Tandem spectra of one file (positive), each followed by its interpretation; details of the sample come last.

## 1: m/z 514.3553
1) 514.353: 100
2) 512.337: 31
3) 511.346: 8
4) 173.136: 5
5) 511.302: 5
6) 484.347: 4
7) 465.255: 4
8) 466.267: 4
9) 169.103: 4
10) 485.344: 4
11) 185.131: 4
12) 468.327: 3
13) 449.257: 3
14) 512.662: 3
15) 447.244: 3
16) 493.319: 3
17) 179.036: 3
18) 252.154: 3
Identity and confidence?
Tentative composition C31H48NO5+. This ion alone may not settle the call. tR 6.1 min.

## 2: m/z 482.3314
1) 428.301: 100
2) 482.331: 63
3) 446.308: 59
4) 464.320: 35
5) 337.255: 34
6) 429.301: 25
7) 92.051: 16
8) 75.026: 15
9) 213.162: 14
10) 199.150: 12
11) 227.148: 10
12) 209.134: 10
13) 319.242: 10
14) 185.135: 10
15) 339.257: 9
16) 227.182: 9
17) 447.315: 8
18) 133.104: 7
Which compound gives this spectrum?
[M+H]+ of C27H47NO4S; a weak lead is CSCCNC(=O)CCC(C)C1CCC2C3C(O)CC4CC(O)CCC4(C)C3CC(O)C12C or something close to it. Likely class: Steroids and steroid derivatives. Estimated probability 0.52. tR 6.0 min.
Candidates for C27H47NO4S [M+H]+, with the chance of each: CSCCNC(=O)CCC(C)C1CCC2C3C(O)CC4CC(O)CCC4(C)C3CC(O)C12C (41%); CSCCNC(=O)CCC(C)C1CCC2C3C(O)C(O)C4CC(O)CCC4(C)C3CCC12C (12%); none of these (47%)
Assigned peaks: 75.026: C3H7S+; 92.051: C6H6N+; 133.104: C7H17S+; 209.134: C16H17+; 227.148: C13H23OS+; 319.242: C24H31+; 428.301: C27H42NOS+; 429.301: C24H45O4S+; 446.308: C27H44NO2S+; 464.320: C27H46NO3S+; 482.331: C27H48NO4S+ (precursor)

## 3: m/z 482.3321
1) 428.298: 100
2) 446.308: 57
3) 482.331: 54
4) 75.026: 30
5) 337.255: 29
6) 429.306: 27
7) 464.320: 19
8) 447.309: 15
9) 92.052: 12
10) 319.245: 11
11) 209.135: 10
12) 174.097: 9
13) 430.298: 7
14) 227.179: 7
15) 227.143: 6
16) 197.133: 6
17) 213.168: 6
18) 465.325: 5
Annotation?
[M+H]+ of C27H47NO4S; a weak lead is CSCCNC(=O)CCC(C)C1CCC2C3C(O)CC4CC(O)CCC4(C)C3CC(O)C12C or something close to it. Likely class: Steroids and steroid derivatives. Estimated probability 0.52. tR 6.0 min.
Candidates for C27H47NO4S [M+H]+, with the chance of each: CSCCNC(=O)CCC(C)C1CCC2C3C(O)CC4CC(O)CCC4(C)C3CC(O)C12C (41%); CSCCNC(=O)CCC(C)C1CCC2C3C(O)C(O)C4CC(O)CCC4(C)C3CCC12C (12%); none of these (47%)
Assigned peaks: 75.026: C3H7S+; 92.052: C3H10NS+; 174.097: C8H16NOS+; 197.133: C15H17+; 213.168: C13H25S+; 227.143: C16H19O+; 227.179: C17H23+; 428.298: C27H42NOS+; 429.306: C24H45O4S+; 430.298: C23H44NO4S+; 446.308: C27H44NO2S+; 464.320: C27H46NO3S+; 482.331: C27H48NO4S+ (precursor)

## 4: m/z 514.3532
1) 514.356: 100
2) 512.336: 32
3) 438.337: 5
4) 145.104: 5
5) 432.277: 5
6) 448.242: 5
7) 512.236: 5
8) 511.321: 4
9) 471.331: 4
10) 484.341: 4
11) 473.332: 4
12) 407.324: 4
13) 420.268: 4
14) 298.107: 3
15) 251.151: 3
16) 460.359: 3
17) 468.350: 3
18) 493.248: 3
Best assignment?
Tentative composition C31H48NO5+. This ion alone may not settle the call. tR 6.1 min.

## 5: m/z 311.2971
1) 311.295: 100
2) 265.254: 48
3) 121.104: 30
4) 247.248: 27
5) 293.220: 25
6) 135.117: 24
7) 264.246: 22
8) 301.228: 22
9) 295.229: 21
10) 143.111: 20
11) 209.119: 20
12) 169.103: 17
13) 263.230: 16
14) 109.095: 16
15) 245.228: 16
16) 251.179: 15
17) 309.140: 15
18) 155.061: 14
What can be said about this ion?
Tentative composition C20H39O2+. A better scan would help confirm this. Some main peaks are unassigned, so the spectrum may be mixed. tR 5.9 min.

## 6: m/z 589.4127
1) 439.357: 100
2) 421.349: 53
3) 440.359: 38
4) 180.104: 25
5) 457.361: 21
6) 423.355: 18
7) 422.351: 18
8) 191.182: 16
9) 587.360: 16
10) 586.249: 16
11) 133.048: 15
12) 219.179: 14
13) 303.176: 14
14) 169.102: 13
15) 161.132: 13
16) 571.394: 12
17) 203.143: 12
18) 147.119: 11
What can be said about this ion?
Tentative composition C35H57O7+. Estimated probability 0.83. tR 6.0 min.
Assigned peaks: 147.119: C11H15+; 161.132: C12H17+; 169.102: C13H13+; 191.182: C14H23+; 203.143: C14H19O+; 303.176: C22H23O+; 421.349: C30H45O+; 439.357: C30H47O2+

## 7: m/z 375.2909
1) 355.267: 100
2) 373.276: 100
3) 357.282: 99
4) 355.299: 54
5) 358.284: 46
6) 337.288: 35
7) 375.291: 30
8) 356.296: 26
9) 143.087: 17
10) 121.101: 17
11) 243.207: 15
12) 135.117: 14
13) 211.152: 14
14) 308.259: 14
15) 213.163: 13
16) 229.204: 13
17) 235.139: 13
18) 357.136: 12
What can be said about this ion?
The ion is C24H39O3+. tR 6.1 min.

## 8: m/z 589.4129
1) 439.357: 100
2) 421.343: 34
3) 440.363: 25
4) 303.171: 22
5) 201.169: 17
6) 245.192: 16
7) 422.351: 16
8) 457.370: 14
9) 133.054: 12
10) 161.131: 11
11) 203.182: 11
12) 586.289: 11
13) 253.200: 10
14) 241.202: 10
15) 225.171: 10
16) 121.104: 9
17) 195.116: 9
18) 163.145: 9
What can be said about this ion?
Tentative composition C35H57O7+. Estimated probability 0.83. tR 6.0 min.
Assigned peaks: 195.116: C15H15+; 203.182: C15H23+; 245.192: C17H25O+; 439.357: C30H47O2+; 457.370: C30H49O3+

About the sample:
Sample origin: Mus musculus
MS platform: maXis
Preparation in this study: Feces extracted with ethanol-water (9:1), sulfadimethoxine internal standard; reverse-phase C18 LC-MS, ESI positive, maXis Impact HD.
Genotype: Cd8a knockout
Antibiotics: none
Treatment: normal chow diet
Material: feces
Extract: ethanol-water (9:1)
Time: 11 months
Strain: C57Bl/6
Health: CD8KO
Method: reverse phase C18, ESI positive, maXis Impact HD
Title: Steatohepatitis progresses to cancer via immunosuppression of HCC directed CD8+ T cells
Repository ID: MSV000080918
